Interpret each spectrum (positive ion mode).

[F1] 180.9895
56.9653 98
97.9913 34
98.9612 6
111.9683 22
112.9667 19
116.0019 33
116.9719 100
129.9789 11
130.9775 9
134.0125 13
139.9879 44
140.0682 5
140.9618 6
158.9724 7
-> Likely inorganic or metal-containing ion. (p = 0.80). Elutes at 379 s.

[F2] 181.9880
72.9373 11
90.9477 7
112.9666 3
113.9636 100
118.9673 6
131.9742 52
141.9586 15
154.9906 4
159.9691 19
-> Likely inorganic or metal-containing ion. (p = 0.80). Elutes at 340 s.

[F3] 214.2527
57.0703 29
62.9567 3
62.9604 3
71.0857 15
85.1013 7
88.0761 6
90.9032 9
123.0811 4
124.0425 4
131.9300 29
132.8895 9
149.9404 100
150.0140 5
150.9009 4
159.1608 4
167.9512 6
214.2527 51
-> Best ion formula, uncertain: C14H32N+. Some main peaks are unassigned, so the spectrum may be mixed. Elutes at 339 s.

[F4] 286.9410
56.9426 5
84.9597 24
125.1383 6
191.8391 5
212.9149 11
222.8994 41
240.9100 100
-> Likely inorganic or metal-containing ion. (p = 0.80). Elutes at 349 s.

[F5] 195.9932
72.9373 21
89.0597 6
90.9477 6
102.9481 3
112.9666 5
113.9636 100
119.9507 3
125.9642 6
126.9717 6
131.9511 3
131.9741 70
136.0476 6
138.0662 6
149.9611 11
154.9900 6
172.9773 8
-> Likely inorganic or metal-containing ion. (p = 0.80). Elutes at 348 s.

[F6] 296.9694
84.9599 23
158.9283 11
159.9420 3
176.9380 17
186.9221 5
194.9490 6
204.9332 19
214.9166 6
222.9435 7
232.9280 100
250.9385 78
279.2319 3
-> Likely inorganic or metal-containing ion. (p = 0.80). Elutes at 386 s.

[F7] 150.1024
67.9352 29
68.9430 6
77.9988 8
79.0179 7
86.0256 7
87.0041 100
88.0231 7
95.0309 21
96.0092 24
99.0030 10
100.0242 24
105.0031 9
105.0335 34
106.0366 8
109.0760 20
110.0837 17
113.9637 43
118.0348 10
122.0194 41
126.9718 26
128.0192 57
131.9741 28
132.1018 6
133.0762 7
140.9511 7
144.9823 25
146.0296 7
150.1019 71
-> Composition C8H12N3+; not identified further. A better scan would help confirm this. Some main peaks are unassigned, so the spectrum may be mixed. Elutes at 353 s.

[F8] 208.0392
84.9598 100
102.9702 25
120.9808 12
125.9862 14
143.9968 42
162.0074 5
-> Probably not a sample metabolite as such: calcium adduct ion, CaC7H10N3O2+. (p = 0.80). Elutes at 361 s.

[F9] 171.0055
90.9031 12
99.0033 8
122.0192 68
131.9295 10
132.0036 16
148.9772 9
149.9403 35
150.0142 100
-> Best ion formula, uncertain: C8H4NaO3+. This ion alone may not settle the call. Some main peaks are unassigned, so the spectrum may be mixed. Elutes at 387 s.

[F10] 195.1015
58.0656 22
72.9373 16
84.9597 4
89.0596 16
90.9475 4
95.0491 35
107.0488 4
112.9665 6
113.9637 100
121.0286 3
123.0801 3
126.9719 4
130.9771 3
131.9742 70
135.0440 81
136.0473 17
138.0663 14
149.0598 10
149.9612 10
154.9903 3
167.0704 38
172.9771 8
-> Best ion formula, uncertain: C11H15O3+. Elutes at 327 s.

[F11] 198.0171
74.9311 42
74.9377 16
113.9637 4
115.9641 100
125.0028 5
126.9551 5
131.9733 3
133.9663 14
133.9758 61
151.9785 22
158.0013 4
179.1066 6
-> Likely inorganic or metal-containing ion. (p = 0.80). Elutes at 393 s.

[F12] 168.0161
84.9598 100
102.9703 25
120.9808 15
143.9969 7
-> Likely inorganic or metal-containing ion. (p = 0.80). Elutes at 378 s.

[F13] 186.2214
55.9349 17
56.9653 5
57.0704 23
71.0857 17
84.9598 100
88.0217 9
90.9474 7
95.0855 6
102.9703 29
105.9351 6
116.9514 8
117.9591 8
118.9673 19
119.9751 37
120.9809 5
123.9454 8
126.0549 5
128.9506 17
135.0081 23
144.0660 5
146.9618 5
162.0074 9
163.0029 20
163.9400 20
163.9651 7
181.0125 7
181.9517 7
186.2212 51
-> Composition C12H28N+; not identified further. Some main peaks are unassigned, so the spectrum may be mixed. Elutes at 299 s.

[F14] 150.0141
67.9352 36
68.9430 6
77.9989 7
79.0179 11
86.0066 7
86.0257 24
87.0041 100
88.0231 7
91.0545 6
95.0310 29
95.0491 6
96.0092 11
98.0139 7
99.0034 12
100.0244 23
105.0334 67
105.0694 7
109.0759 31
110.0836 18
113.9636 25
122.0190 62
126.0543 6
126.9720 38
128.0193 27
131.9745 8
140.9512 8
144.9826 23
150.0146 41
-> Neutral losses: CO to 122.0190. Elutes at 352 s.

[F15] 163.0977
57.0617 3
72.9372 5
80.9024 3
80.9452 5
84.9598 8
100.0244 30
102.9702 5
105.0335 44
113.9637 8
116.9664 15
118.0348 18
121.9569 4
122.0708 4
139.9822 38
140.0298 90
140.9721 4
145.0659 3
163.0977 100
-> Best ion formula, uncertain: C8H11N4+. A better scan would help confirm this. Elutes at 360 s.

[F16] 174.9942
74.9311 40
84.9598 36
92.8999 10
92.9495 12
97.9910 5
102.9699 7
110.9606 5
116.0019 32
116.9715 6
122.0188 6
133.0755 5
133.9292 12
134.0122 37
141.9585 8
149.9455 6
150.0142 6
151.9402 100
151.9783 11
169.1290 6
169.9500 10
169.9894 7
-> Likely inorganic or metal-containing ion. (p = 0.80). Elutes at 357 s.

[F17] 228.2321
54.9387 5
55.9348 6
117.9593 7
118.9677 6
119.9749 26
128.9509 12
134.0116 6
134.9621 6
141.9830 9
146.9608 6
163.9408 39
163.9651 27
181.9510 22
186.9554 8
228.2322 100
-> Likely inorganic or metal-containing ion. (p = 0.80). Elutes at 334 s.

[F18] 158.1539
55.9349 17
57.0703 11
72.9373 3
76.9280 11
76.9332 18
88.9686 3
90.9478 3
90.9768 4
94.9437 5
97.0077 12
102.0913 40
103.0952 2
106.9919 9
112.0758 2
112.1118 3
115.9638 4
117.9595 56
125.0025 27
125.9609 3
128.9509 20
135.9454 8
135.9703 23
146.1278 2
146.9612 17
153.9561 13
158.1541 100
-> C9H20NO+; most likely C9H19NO as [M+H]+. No structure assigned. Some main peaks are unassigned, so the spectrum may be mixed. Elutes at 363 s.

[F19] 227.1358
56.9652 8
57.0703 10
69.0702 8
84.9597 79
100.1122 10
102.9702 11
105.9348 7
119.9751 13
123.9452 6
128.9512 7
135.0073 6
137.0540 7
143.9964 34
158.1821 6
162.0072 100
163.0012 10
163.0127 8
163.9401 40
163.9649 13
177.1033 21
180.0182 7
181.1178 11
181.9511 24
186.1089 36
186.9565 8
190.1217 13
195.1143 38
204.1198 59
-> No annotation. Elutes at 303 s.

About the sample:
Mass spectrometer: Q Exactive
Run type: blank
Method: C18 RP-UHPLC Q Exactive positive
Dataset: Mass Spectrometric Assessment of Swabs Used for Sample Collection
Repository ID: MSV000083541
